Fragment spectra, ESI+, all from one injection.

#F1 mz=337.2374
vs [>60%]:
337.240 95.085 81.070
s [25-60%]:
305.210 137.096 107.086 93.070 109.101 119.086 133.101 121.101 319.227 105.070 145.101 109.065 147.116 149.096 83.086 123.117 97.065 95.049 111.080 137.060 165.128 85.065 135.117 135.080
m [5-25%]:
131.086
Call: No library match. Formula: undetermined. Mass differences fit H2O to 319.227. Low-mass fragments fit 165.128 C11H17O+, 149.096 C10H13O+, 147.116 C11H15+, 145.101 C11H13+, 137.096 C9H13O+, 137.060 C8H9O2+, 135.117 C10H15+, 135.080 C9H11O+, 133.101 C10H13+, 131.086 C10H11+, 123.117 C9H15+, 121.101 C9H13+, 119.086 C9H11+, 111.080 C7H11O+, 109.101 C8H13+, 109.065 C7H9O+, 107.086 C8H11+, 105.070 C8H9+, 97.065 C6H9O+, 95.085 C7H11+, 95.049 C6H7O+, 93.070 C7H9+, 85.065 C5H9O+, 83.086 C6H11+, 81.070 C6H9+. Elutes at 10.5 min.

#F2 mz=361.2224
vs [>60%]:
129.018 [C5H5O4+] 185.081 [C9H13O4+]
m [5-25%]:
95.085 [C7H11+] 109.101 [C8H13+] 81.070 [C6H9+] 107.085 [C8H11+] 93.070 [C7H9+] 133.101 [C10H13+] 121.101 [C9H13+] 119.085 [C9H11+] 105.070 [C8H9+] 157.101 [C12H13+] 97.101 [C7H13+] 329.210 122.979 104.968 109.065 [C7H9O+] 125.096 [C8H13O+] 145.101 [C11H13+] 171.116 [C13H15+] 95.049 [C6H7O+] 157.013 [C6H5O5+] 91.054 [C7H7+] 83.085 [C6H11+] 149.096 [C10H13O+] 159.116 [C12H15+] 131.086 [C10H11+] 173.096 [C12H13O+]
Call: Likely Tributyl citrate, CCCCOC(=O)CC(O)(CC(=O)OCCCC)C(=O)OCCCC or a close isomer (C18H32O7, [M+H]+). Likely class: Carboxylic acids and derivatives. Elutes at 10.6 min.
Chance of each structure for C18H32O7 [M+H]+: Tributyl citrate, CCCCOC(=O)CC(O)(CC(=O)OCCCC)C(=O)OCCCC: 43%; tris(2-methylpropyl) 2-hydroxypropane-1,2,3-tricarboxylate, CC(C)COC(=O)CC(O)(CC(=O)OCC(C)C)C(=O)OCC(C)C: 11%; 5-hexoxy-3-hexoxycarbonyl-3-hydroxy-5-oxopentanoic acid, CCCCCCOC(=O)CC(O)(CC(=O)O)C(=O)OCCCCCC: 7%; CCCCCCOC(=O)CC(O)(CC(=O)OCCCCCC)C(=O)O: 6%; tributyl 1-hydroxypropane-1,2,3-tricarboxylate, CCCCOC(=O)CC(C(=O)OCCCC)C(O)C(=O)OCCCC: 5%; none of these: 28%

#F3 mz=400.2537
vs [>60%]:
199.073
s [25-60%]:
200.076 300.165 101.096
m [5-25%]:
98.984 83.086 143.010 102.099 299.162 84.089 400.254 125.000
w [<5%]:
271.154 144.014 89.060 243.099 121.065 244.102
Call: [M+H]+ of C18H39O7P, probably Tri(butoxyethyl)phosphate, CCCCOCCOP(=O)(OCCOCCCC)OCCOCCCC. Likely class: Organic phosphoric acids and derivatives. What was isolated is the M+1 isotope of that ion. Elutes at 10.4 min.

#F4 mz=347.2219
vs [>60%]:
347.220 [C21H31O4+ precursor] 315.195 [C20H27O3+ (CH4O lost)]
s [25-60%]:
81.070 [C6H9+] 290.984 95.085 [C7H11+] 107.085 [C8H11+] 133.101 [C10H13+] 109.101 [C8H13+] 93.070 [C7H9+] 271.170 [C18H23O2+ (C3H8O2 lost)] 119.085 [C9H11+] 109.065 [C7H9O+] 121.101 [C9H13+] 287.201 [C19H27O2+ (C2H4O2 lost)] 105.070 [C8H9+] 145.101 [C11H13+] 135.080 [C9H11O+] 173.132 [C13H17+] 157.101 [C12H13+] 171.117 [C13H15+] 147.117 [C11H15+] 159.117 [C12H15+] 149.096 [C10H13O+] 131.086 [C10H11+]
m [5-25%]:
329.211 [C21H29O3+ (H2O lost)] 95.049 [C6H7O+] 123.080 [C8H11O+] 297.185 [C20H25O2+ (CH6O2 lost)]
Call: Ion C21H31O4+, likely [M+H]+ of C21H30O4; structure open. Elutes at 10.5 min.
Chance of each structure for C21H30O4 [M+H]+: COC1C=C(CCC2(C)C(C)CCC3(C)C(C=O)=CCCC32)C(=O)O1: 4%; Methyl 2alpha-hydroxyhardwickiate, COC(=O)C1=CC(O)CC2C1(C)CCC(C)C2(C)CCc1ccoc1: 4%; Clerodermic acid methyl ester, COC(=O)C1=CCCC2C1(C)CCC(C)C2(C)CCC1=CC(=O)OC1: 4%; none of these: 88%

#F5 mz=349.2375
vs [>60%]:
233.154 [C15H21O2+]
m [5-25%]:
85.065 [C5H9O+] 261.185 [C17H25O2+ (C4H8O2 lost)] 349.237 [C21H33O4+ precursor] 317.212 [C20H29O3+ (CH4O lost)]
w [<5%]:
265.179 219.137 193.122 149.060 95.085 135.080
Call: Ion C21H33O4+, likely [M+H]+ of C21H32O4; structure open. Elutes at 11.2 min.

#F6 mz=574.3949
vs [>60%]:
574.395 [C30H56NO9+ precursor]
s [25-60%]:
104.107 [C5H14NO+]
m [5-25%]:
236.149 [C10H22NO5+] 314.277 446.349 [C24H48NO6+] 93.070 [C7H9+] 81.070 [C6H9+] 95.086 [C7H11+] 119.085 [C9H11+] 107.086 [C8H11+] 109.101 [C8H13+] 121.101 [C9H13+] 346.188 364.196 [C16H30NO8+] 132.102 [C6H14NO2+] 133.101 [C10H13+] 105.070 [C8H9+] 109.065 [C7H9O+] 135.080 [C9H11O+] 144.102 [C7H14NO2+] 125.096 [C8H13O+] 155.010 149.096 [C10H13O+] 145.101 [C11H13+] 95.049 [C6H7O+] 313.274 [C19H37O3+] 121.065 [C8H9O+] 99.044 [C5H7O2+]
Call: Tentative composition C30H56NO9+. Elutes at 10.2 min.

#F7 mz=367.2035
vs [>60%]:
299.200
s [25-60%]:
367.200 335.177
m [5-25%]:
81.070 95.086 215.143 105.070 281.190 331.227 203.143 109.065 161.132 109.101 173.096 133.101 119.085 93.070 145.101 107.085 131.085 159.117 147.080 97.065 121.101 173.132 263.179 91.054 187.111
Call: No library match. Tentative formulas, best first: C20H32O4P+ (95% of fragment height). Mass differences fit CH4O to 335.177, HCl to 331.227. Low-mass fragments fit 173.132 C13H17+, 161.132 C12H17+, 159.117 C12H15+, 145.101 C11H13+, 133.101 C10H13+, 131.085 C10H11+, 121.101 C9H13+, 119.085 C9H11+, 109.101 C8H13+, 109.065 C7H9O+, 107.085 C8H11+, 105.070 C8H9+, 97.065 C6H9O+, 95.086 C7H11+, 93.070 C7H9+, 91.054 C7H7+, 81.070 C6H9+. Elutes at 10.8 min.

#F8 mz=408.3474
vs [>60%]:
143.107 [C8H15O2+] 117.054 [C5H9O3+] 81.070 [C6H9+]
s [25-60%]:
125.096 [C8H13O+]
m [5-25%]:
107.085 [C8H11+] 89.060 355.299 [C25H39O+ (2 H2O + NH3 lost)] 109.101 [C8H13+] 223.118 85.101 [C6H13+] 269.226 97.101 [C7H13+] 95.086 [C7H11+] 99.080 [C6H11O+] 373.310 [C25H41O2+ (H2O + NH3 lost)] 83.086 [C6H11+] 213.163 [C16H21+] 175.148 [C13H19+] 127.112 [C8H15O+] 251.046 119.085 [C9H11+] 133.101 [C10H13+] 145.101 [C11H13+] 187.148 [C14H19+] 173.132 [C13H17+] 189.164 [C14H21+] 159.117 [C12H15+] 93.070 [C7H9+]
Call: Ion C25H46NO3+, likely [M+NH4]+ of C25H42O3; structure open. Elutes at 11.2 min.

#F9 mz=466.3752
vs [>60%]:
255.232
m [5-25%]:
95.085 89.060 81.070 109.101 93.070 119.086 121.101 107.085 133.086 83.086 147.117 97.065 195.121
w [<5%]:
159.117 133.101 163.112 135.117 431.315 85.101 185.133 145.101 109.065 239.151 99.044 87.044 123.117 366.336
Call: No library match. Tentative formulas, best first: C24H52NO7+ (92% of fragment height). Low-mass fragments fit 147.117 C11H15+, 133.086 C6H13O3+, 121.101 C9H13+, 119.086 C9H11+, 109.101 C8H13+, 107.085 C8H11+, 97.065 C6H9O+, 95.085 C7H11+, 93.070 C7H9+, 89.060 C4H9O2+, 83.086 C6H11+, 81.070 C6H9+. Elutes at 11.1 min.

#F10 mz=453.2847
vs [>60%]:
305.211 [C19H29O3+]
s [25-60%]:
153.091 [C9H13O2+]
m [5-25%]:
109.101 [C8H13+] 83.086 [C6H11+] 81.070 [C6H9+] 131.070 [C6H11O3+] 263.200 [C17H27O2+] 217.158 [C15H21O+] 133.101 [C10H13+] 125.096 [C8H13O+] 95.085 [C7H11+] 121.101 [C9H13+] 107.085 [C8H11+] 191.106 [C12H15O2+] 147.117 [C11H15+] 119.086 [C9H11+] 123.116 [C9H15+] 235.168 [C15H23O2+] 109.065 [C7H9O+] 93.070 [C7H9+] 145.101 [C11H13+] 159.117 [C12H15+] 105.070 [C8H9+] 111.080 [C7H11O+] 193.123 [C12H17O2+] 171.117 [C13H15+] 181.086 [C10H13O3+] 175.112 [C12H15O+]
Call: Tentative composition C25H41O7+. Elutes at 11.0 min.

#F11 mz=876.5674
vs [>60%]:
167.107 [C10H15O2+] 287.185 [C15H27O5+] 121.101 [C9H13+] 185.117 [C10H17O3+]
s [25-60%]:
139.112 [C9H15O+] 83.086 [C6H11+]
m [5-25%]:
149.096 [C10H13O+] 111.080 [C7H11O+] 93.070 [C7H9+] 269.175 [C15H25O4+] 213.149 [C12H21O3+] 109.065 [C7H9O+] 103.039 [C4H7O3+] 141.091 [C8H13O2+] 107.086 [C8H11+]
w [<5%]:
123.081 203.128 351.219 125.060 105.070 85.029 471.298 129.091 371.206 97.065
Call: Tentative composition C45H82NO15+. Elutes at 11.3 min.

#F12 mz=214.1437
vs [>60%]:
214.144 [C11H20NO3+ precursor]
m [5-25%]:
130.159 [C8H20N+ (C3O3 lost)] 102.001 157.968 88.076 [C4H10NO+] 158.154 [C9H20NO+ (C2O2 lost)]
w [<5%]:
156.965 149.941 102.092 [C5H12NO+] 81.070 [C6H9+] 100.112 [C6H14N+] 158.105 95.085 [C7H11+] 116.070 [C5H10NO2+ (C6H10O lost)] 99.080 [C6H11O+] 93.070 [C7H9+] 172.120 196.929 150.099 197.118 [C11H17O3+ (NH3 lost)] 109.101 [C8H13+] 108.089 186.001 181.139 129.049
Call: Ion C11H20NO3+, likely [M+H]+ of C11H19NO3; structure open. Elutes at 10.3 min.
Chance of each structure for C11H16O3 [M+NH4]+: Loliolide, CC1(C)CC(O)CC2(C)OC(=O)C=C12: 11%; none of these: 89%

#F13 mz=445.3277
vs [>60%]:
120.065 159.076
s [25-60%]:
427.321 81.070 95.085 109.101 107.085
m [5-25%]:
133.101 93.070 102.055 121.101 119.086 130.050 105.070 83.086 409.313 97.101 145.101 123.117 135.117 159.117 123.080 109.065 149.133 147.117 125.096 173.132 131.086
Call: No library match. Formula: undetermined. Low-mass fragments fit 173.132 C13H17+, 159.117 C12H15+, 159.076 C6H11N2O3+, 149.133 C11H17+, 147.117 C11H15+, 145.101 C11H13+, 135.117 C10H15+, 133.101 C10H13+, 131.086 C10H11+, 130.050 C5H8NO3+, 125.096 C8H13O+, 123.117 C9H15+, 123.080 C8H11O+, 121.101 C9H13+, 120.065 C4H10NO3+, 119.086 C9H11+, 109.101 C8H13+, 109.065 C7H9O+, 107.085 C8H11+, 105.070 C8H9+, 102.055 C4H8NO2+, 97.101 C7H13+, 95.085 C7H11+, 93.070 C7H9+, 83.086 C6H11+, 81.070 C6H9+. Elutes at 10.6 min.

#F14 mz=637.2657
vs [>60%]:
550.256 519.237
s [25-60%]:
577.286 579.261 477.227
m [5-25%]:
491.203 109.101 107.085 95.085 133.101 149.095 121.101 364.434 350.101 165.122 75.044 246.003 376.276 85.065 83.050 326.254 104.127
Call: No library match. Formula: undetermined. Low-mass fragments fit 133.101 C10H13+, 121.101 C9H13+, 109.101 C8H13+, 107.085 C8H11+, 95.085 C7H11+, 85.065 C5H9O+, 75.044 C3H7O2+. Elutes at 11.5 min.

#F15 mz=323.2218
vs [>60%]:
221.154 [C14H21O2+]
s [25-60%]:
305.247 323.221 [C19H31O4+ precursor] 95.085 [C7H11+] 81.070 [C6H9+] 109.101 [C8H13+] 305.211 [C19H29O3+ (H2O lost)] 291.195 [C18H27O3+ (CH4O lost)] 107.085 [C8H11+] 121.101 [C9H13+] 93.070 [C7H9+] 83.086 [C6H11+] 119.085 [C9H11+] 133.101 [C10H13+] 193.122 [C12H17O2+] 249.185 [C16H25O2+ (C3H6O2 lost)] 85.065 [C5H9O+] 179.106 [C11H15O2+] 137.096 [C9H13O+] 135.117 [C10H15+] 97.101 [C7H13+] 123.080 [C8H11O+]
m [5-25%]:
105.070 [C8H9+] 139.075 [C8H11O2+] 125.096 [C8H13O+] 151.112 [C10H15O+] 123.117 [C9H15+] 147.117 [C11H15+]
Call: Ion C19H31O4+, likely [M+H]+ of C19H30O4; structure open. Elutes at 10.4 min.

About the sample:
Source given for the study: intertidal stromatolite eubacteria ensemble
Instrument: Q Exactive
Material: pool water (dissolved organic matter)
Site: S9
Method: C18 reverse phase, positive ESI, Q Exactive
Setting: marine water
Dataset: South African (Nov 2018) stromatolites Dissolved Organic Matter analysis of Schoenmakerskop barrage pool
